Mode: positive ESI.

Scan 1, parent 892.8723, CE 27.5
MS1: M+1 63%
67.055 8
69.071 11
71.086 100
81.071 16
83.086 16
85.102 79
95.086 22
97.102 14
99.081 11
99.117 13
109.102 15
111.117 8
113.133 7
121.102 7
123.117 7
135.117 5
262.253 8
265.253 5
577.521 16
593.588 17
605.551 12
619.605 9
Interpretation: Best ion formula, uncertain: C57H114NO5+. tR 1516 s.
Fragment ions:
  619.605 C41H79O3+
  593.588 C39H77O3+
  265.253 C18H33O+
  262.253 C18H32N+
  113.133 C8H17+
  111.117 C8H15+
  109.102 C8H13+
  99.117 C7H15+
  99.081 C6H11O+
  97.102 C7H13+
  95.086 C7H11+
  85.102 C6H13+
  83.086 C6H11+
  81.071 C6H9+
  71.086 C5H11+
  69.071 C5H9+
  67.055 C5H7+

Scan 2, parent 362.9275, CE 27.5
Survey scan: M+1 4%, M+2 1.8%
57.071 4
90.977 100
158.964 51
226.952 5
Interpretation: Reads as salt cluster ion (C5H5O10Na6+). tR 1517 s.

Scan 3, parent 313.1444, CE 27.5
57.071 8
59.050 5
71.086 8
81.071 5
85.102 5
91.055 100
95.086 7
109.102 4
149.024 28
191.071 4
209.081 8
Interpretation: [M+H]+ of C19H20O4; probably Benzyl butyl phthalate, CCCCOC(=O)c1ccccc1C(=O)OCc1ccccc1 or a near isomer. The spectrum may be mixed. tR 1518 s.
Fragment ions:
  209.081 C11H13O4+
  191.071 C11H11O3+
  149.024 C8H5O3+
  109.102 C8H13+
  95.086 C7H11+
  91.055 C7H7+
  85.102 C6H13+
  81.071 C6H9+
  71.086 C5H11+
  59.050 C3H7O+
  57.071 C4H9+
Structure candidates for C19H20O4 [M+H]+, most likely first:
  Benzyl butyl phthalate, CCCCOC(=O)c1ccccc1C(=O)OCc1ccccc1 0.90
  other 0.10

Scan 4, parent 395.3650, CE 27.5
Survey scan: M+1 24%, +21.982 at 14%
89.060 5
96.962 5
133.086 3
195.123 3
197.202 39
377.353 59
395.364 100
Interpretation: Best ion formula, uncertain: C24H47N2O2+. tR 1518 s.
Fragment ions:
  395.364 C24H47N2O2+ (precursor)
  377.353 C24H45N2O+
  197.202 C12H25N2+
Structure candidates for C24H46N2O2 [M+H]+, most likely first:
  1,14-diazacyclohexacosane-2,15-dione, O=C1CCCCCCCCCCCNC(=O)CCCCCCCCCCCN1 0.35
  other 0.65

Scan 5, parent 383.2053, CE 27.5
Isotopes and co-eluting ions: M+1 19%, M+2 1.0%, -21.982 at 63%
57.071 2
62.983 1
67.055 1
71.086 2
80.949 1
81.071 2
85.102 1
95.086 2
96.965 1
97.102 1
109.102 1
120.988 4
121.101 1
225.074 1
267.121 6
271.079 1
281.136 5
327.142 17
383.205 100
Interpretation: Likely Tributyl citrate, CCCCOC(=O)CC(O)(CC(=O)OCCCC)C(=O)OCCCC (C18H32O7, [M+Na]+). tR 1519 s.
Fragment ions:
  383.205 C18H32NaO7+ (precursor)
  327.142 C14H24NaO7+
  271.079 C10H16NaO7+
  267.121 C12H20NaO5+
  225.074 C9H14NaO5+
  109.102 C8H13+
  97.102 C7H13+
  95.086 C7H11+
  85.102 C6H13+
  81.071 C6H9+
  71.086 C5H11+
  67.055 C5H7+
  57.071 C4H9+ from *CCCC
Structure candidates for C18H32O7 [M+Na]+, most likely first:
  Tributyl citrate, CCCCOC(=O)CC(O)(CC(=O)OCCCC)C(=O)OCCCC 0.86
  tris(2-methylpropyl) 2-hydroxypropane-1,2,3-tricarboxylate, CC(C)COC(=O)CC(O)(CC(=O)OCC(C)C)C(=O)OCC(C)C 0.06
  other 0.08

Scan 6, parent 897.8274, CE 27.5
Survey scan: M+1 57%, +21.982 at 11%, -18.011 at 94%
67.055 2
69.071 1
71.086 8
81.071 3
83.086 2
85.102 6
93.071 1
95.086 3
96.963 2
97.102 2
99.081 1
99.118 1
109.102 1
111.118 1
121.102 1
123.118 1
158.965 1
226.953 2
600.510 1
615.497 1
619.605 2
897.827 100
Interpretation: Best ion formula, uncertain: C57H110NaO5+. tR 1520 s.
Fragment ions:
  897.827 C57H110NaO5+ (precursor)
  111.118 C8H15+
  109.102 C8H13+
  99.118 C7H15+
  99.081 C6H11O+
  97.102 C7H13+
  95.086 C7H11+
  93.071 C7H9+
  85.102 C6H13+
  83.086 C6H11+
  81.071 C6H9+
  71.086 C5H11+
  69.071 C5H9+
  67.055 C5H7+

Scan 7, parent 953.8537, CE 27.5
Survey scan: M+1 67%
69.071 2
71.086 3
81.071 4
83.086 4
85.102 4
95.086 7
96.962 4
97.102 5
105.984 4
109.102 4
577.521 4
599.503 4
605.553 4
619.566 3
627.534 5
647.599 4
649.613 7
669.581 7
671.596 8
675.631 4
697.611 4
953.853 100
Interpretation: Ion C60H114NaO6+, likely [M+Na]+ of C60H114O6; structure open. tR 1521 s.
Fragment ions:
  953.853 C60H114NaO6+ (precursor)
  671.596 C42H80NaO4+
  649.613 C40H82NaO4+
  627.534 C39H72NaO4+
  619.566 C38H76NaO4+
  599.503 C37H68NaO4+
  109.102 C8H13+
  97.102 C7H13+
  95.086 C7H11+
  85.102 C6H13+
  83.086 C6H11+
  81.071 C6H9+
  71.086 C5H11+
  69.071 C5H9+

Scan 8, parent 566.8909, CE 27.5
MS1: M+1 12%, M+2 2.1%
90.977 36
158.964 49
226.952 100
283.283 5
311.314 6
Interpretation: Reads as salt cluster ion (C8O8F12Na5+). tR 1521 s.

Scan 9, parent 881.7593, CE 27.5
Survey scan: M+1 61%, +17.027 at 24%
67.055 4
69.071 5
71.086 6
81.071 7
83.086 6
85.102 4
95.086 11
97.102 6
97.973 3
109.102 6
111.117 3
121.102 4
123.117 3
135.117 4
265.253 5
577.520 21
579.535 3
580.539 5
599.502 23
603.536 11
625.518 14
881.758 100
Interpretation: Ion formula C55H102NaO6+; adduct and structure open. Likely class: Glycerolipids. tR 1522 s.
Fragment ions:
  881.758 C55H102NaO6+ (precursor)
  579.535 C35H72NaO4+
  265.253 C18H33O+
  111.117 C8H15+
  109.102 C8H13+
  97.102 C7H13+
  95.086 C7H11+
  85.102 C6H13+
  83.086 C6H11+
  81.071 C6H9+
  71.086 C5H11+
  69.071 C5H9+
  67.055 C5H7+

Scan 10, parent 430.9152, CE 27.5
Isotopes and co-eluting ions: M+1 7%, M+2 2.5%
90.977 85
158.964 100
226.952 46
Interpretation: Reads as salt cluster ion (C6H6O12Na7+). tR 1522 s.

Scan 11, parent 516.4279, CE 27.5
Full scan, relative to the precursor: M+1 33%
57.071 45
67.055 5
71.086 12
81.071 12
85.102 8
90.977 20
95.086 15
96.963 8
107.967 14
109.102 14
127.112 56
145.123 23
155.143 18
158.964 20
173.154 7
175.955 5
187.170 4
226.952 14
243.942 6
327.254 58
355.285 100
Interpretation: Ion formula C29H58NO6+; adduct and structure open. Likely class: Glycerolipids. tR 1522 s.
Fragment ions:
  327.254 C19H35O4+
  187.170 C11H23O2+
  173.154 C10H21O2+
  155.143 C10H19O+
  145.123 C8H17O2+
  127.112 C8H15O+
  109.102 C8H13+
  95.086 C7H11+
  85.102 C6H13+
  81.071 C6H9+
  71.086 C5H11+
  67.055 C5H7+
  57.071 C4H9+

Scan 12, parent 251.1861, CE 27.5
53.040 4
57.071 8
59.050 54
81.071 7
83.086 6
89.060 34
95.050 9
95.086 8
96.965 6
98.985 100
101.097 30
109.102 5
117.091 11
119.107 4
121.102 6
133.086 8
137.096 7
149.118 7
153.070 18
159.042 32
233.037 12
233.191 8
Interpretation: Ion C12H27O5+, likely [M+H]+ of C12H26O5; structure open. The spectrum may be mixed. tR 1523 s.

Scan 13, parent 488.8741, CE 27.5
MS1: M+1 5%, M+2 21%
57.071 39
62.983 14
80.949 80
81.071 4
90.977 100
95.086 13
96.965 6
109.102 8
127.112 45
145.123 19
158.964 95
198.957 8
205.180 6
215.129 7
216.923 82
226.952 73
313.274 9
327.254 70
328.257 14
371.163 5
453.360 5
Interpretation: Reads as inorganic or metal-containing ion. tR 1524 s.

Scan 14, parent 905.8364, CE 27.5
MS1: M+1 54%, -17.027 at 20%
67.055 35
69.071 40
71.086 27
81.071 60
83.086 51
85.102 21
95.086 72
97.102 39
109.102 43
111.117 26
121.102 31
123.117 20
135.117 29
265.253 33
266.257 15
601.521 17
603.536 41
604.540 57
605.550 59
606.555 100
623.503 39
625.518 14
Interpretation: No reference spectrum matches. No confident formula. Low-mass fragments fit 111.117 C8H15+, 109.102 C8H13+, 97.102 C7H13+, 95.086 C7H11+, 85.102 C6H13+, 83.086 C6H11+, 81.071 C6H9+, 71.086 C5H11+, 69.071 C5H9+, 67.055 C5H7+. tR 1526 s.

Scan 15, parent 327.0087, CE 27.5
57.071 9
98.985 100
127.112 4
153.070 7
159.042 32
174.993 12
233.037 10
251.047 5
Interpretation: Best ion formula, uncertain: C9H19Cl3O4P+. The spectrum may be mixed. tR 1528 s.

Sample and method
Source: Homo sapiens
Mass spectrometer: Thermo Q Exactive Orbitrap
This injection: clinical group: healthy; extract: hexane phase (neutral lipids); material: adipose tissue; sample source: Gluteal WAT; chromatography: Reversed phase; Thermo Accucore C18 (150 x 2.1mm,2.6um); extraction phase: HEX
Project: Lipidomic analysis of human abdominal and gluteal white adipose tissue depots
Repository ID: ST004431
